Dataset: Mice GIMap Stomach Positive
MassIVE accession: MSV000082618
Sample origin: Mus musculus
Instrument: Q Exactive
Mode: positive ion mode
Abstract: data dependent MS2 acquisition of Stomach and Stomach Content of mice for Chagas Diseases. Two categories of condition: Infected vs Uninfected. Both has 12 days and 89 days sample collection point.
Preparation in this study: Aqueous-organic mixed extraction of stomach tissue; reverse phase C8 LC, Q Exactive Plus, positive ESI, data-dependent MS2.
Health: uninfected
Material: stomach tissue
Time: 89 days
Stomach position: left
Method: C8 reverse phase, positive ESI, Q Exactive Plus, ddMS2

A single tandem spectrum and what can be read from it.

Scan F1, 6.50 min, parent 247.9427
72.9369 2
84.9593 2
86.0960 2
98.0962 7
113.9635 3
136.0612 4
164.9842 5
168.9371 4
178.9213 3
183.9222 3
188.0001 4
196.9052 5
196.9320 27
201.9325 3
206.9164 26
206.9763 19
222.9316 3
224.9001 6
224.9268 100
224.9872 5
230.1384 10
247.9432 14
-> Reads as inorganic or metal-containing ion. Confidence 0.80.
